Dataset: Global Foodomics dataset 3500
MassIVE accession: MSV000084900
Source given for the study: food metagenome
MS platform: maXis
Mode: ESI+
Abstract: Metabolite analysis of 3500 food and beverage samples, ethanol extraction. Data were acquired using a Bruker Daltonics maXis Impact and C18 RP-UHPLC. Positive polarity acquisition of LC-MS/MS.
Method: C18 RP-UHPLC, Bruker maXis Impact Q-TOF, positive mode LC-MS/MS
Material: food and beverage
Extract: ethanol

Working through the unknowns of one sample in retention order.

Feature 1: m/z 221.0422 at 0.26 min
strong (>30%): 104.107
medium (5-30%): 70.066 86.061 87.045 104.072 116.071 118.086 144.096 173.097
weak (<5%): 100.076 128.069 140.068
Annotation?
Tentative composition C6H14KO6+. Another ion of the same compound would help confirm this. Some main peaks are unassigned, so the spectrum may be mixed.

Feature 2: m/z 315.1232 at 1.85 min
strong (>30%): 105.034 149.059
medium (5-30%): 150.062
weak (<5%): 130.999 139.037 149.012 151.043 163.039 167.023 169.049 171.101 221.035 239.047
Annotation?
Main product ions: 149.059 C9H9O2+, 105.034 C7H5O+. [M+H]+ of C18H18O5; probably Diethylene glycol dibenzoate, O=C(OCCOCCOC(=O)c1ccccc1)c1ccccc1 or a near isomer. Estimated probability 0.87.
Ranked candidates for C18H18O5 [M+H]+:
Diethylene glycol dibenzoate, O=C(OCCOCCOC(=O)c1ccccc1)c1ccccc1, p=41%
none of these, p=59%

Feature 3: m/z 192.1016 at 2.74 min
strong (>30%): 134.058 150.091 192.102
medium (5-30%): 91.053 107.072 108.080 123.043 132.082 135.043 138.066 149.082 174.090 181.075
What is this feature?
The ion is C11H14NO2+. A better scan would help confirm this. Estimated probability 0.97.

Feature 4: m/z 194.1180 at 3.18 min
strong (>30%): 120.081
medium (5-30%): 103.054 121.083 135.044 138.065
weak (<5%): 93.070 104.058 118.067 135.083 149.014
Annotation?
Fragment formulas: 135.044 C8H7O2+, 120.081 C8H10N+, 103.054 C8H7+. Tentatively Ethyl L-phenylalanate, CCOC(=O)C(N)Cc1ccccc1 (C11H15NO2, [M+H]+). Estimated probability 0.61.
Ranked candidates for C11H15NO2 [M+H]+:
Ethyl L-phenylalanate, CCOC(=O)C(N)Cc1ccccc1, p=61%
none of these, p=39%

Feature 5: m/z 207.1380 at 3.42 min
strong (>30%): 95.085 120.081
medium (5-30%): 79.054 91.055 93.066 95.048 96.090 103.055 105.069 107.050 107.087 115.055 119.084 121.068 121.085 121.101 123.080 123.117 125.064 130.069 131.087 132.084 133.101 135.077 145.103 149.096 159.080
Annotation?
By mass alone: 149.096 C10H13O+, 123.080 C8H11O+, 121.101 C9H13+, 105.069 C8H9+, 95.085 C7H11+.

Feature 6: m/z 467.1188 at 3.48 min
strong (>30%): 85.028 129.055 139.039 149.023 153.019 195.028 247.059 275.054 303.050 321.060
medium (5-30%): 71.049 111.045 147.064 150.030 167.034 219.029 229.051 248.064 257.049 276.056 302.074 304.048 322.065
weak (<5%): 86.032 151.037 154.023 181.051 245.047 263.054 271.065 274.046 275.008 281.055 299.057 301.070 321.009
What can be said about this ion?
Main product ions: 321.060 C15H13O8+, 303.050 C15H11O7+, 275.054 C14H11O6+, 153.019 C7H5O4+. Tentatively CC1OC(OC2C(=O)c3c(O)cc(O)cc3OC2c2cc(O)c(O)c(O)c2)C(O)C(O)C1O or a related isomer (C21H22O12, [M+H]+). Likely class: Flavonoids. Estimated probability 0.50.
Ranked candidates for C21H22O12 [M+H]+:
CC1OC(OC2C(=O)c3c(O)cc(O)cc3OC2c2cc(O)c(O)c(O)c2)C(O)C(O)C1O, p=31%
none of these, p=69%

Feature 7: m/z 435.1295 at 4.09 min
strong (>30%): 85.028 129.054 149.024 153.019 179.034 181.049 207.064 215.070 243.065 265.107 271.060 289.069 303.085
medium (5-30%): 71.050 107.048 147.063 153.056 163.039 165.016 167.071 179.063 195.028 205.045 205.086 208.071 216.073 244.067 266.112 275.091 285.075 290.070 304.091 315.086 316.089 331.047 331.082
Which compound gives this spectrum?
Fragments: 265.107 C14H17O5+, 243.065 C14H11O4+, 207.064 C11H11O4+, 129.054 C6H9O3+. Tentatively Engeletin, CC1OC(OC2C(=O)c3c(O)cc(O)cc3OC2c2ccc(O)cc2)C(O)C(O)C1O or a related isomer (C21H22O10, [M+H]+). Likely class: Flavonoids. Estimated probability 0.54.
Ranked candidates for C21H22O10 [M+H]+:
Engeletin, CC1OC(OC2C(=O)c3c(O)cc(O)cc3OC2c2ccc(O)cc2)C(O)C(O)C1O, p=54%
Aromadendrin 7-O-rhamnoside, CC1OC(Oc2cc(O)c3c(c2)OC(c2ccc(O)cc2)C(O)C3=O)C(O)C(O)C1O, p=3%
none of these, p=43%

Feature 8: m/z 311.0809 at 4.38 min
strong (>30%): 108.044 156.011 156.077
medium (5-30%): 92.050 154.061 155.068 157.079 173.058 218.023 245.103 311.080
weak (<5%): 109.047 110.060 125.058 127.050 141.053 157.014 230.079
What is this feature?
Fragment formulas: 156.077 C6H10N3O2+, 156.011 C6H6NO2S+, 108.044 C6H6NO+, 92.050 C6H6N+. Likely Sulfadimethoxine, COc1cc(NS(=O)(=O)c2ccc(N)cc2)nc(OC)n1 (C12H14N4O4S, [M+H]+). Likely class: Benzene and substituted derivatives. Estimated probability 0.79.
Ranked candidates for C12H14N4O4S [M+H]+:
Sulfadimethoxine, COc1cc(NS(=O)(=O)c2ccc(N)cc2)nc(OC)n1, p=79%
sulphamoprine, COc1cc(OC)nc(NS(=O)(=O)c2ccc(N)cc2)n1, p=9%
Sulfadoxine, COc1ncnc(NS(=O)(=O)c2ccc(N)cc2)c1OC, p=5%
none of these, p=7%
